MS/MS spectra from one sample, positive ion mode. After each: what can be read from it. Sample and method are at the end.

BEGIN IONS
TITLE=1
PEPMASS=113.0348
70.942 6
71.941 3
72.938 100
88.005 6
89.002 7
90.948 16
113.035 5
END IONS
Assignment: Ion formula probably C4H5N2O2+. The call may need more than this one scan. Some main peaks are unassigned, so the spectrum may be mixed. Eluted at 401 s.

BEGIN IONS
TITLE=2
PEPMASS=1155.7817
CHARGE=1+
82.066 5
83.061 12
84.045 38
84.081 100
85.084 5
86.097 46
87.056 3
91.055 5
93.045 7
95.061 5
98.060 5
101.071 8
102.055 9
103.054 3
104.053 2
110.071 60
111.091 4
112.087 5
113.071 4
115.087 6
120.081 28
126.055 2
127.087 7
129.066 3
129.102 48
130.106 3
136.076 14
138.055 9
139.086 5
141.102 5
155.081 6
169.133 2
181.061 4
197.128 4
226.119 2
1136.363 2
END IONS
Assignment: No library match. Formula: undetermined. By mass alone: 120.081 C8H10N+, 115.087 C5H11N2O+, 112.087 C5H10N3+, 110.071 C5H8N3+, 102.055 C4H8NO2+, 101.071 C4H9N2O+, 93.045 C5H5N2+, 91.055 C7H7+, 86.097 C5H12N+, 84.081 C5H10N+, 84.045 C4H6NO+, 83.061 C4H7N2+. Eluted at 368 s.

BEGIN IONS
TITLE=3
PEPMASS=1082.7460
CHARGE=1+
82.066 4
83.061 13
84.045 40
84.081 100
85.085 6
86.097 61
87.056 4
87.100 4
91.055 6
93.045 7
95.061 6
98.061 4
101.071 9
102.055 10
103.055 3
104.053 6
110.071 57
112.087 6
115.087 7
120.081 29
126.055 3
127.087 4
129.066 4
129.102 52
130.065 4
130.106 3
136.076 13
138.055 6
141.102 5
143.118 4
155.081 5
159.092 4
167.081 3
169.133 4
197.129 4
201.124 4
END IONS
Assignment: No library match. Formula: undetermined. By mass alone: 120.081 C8H10N+, 115.087 C5H11N2O+, 112.087 C5H10N3+, 110.071 C5H8N3+, 102.055 C4H8NO2+, 101.071 C4H9N2O+, 95.061 C5H7N2+, 93.045 C5H5N2+, 91.055 C7H7+, 86.097 C5H12N+, 84.081 C5H10N+, 84.045 C4H6NO+, 83.061 C4H7N2+. Eluted at 364 s.

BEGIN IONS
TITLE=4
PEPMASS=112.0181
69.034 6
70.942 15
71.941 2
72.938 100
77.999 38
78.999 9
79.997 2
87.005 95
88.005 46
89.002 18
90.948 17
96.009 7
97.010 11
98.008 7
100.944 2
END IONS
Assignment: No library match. Formula: undetermined. Eluted at 392 s.

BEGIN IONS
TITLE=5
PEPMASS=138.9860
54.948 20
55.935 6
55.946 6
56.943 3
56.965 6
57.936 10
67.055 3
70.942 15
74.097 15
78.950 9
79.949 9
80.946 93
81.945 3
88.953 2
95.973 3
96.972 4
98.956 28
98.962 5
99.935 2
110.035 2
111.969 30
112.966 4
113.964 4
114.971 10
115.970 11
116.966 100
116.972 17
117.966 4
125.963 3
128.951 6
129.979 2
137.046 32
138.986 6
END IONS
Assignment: Likely inorganic or metal-containing ion. (p = 0.80). Eluted at 402 s.

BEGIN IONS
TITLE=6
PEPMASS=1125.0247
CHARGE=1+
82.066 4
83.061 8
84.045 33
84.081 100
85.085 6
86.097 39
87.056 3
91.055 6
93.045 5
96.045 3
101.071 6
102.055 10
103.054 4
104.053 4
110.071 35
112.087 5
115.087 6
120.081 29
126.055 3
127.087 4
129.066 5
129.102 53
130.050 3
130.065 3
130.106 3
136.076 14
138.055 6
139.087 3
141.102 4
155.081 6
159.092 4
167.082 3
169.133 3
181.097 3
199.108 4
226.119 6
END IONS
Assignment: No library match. Formula: undetermined. By mass alone: 129.066 C5H9N2O2+, 120.081 C8H10N+, 115.087 C5H11N2O+, 112.087 C5H10N3+, 110.071 C5H8N3+, 102.055 C4H8NO2+, 101.071 C4H9N2O+, 91.055 C7H7+, 86.097 C5H12N+, 84.081 C5H10N+, 84.045 C4H6NO+, 83.061 C4H7N2+. Eluted at 364 s.

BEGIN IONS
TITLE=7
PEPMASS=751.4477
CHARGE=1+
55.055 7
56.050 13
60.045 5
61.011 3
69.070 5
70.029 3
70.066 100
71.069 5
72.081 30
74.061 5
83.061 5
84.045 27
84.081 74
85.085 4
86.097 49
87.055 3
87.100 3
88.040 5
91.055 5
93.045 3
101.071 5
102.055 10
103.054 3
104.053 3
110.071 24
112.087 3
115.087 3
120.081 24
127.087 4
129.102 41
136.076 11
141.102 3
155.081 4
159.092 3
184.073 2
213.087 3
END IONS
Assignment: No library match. Formula: undetermined. By mass alone: 120.081 C8H10N+, 110.071 C5H8N3+, 102.055 C4H8NO2+, 101.071 C4H9N2O+, 88.040 C3H6NO2+, 86.097 C5H12N+, 84.081 C5H10N+, 84.045 C4H6NO+, 83.061 C4H7N2+, 74.061 C3H8NO+, 72.081 C4H10N+, 70.066 C4H8N+, 60.045 C2H6NO+, 56.050 C3H6N+, 55.055 C4H7+. Eluted at 361 s.

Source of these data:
Organism: Mus musculus
MS platform: Q Exactive
Extract: methanol-water (1:1)
Method: C8 column, positive mode, Q Exactive
Material: heart slices
Treatment: carnitine
Latitude and longitude as deposited: 35.19 N, 97.44 W
Project: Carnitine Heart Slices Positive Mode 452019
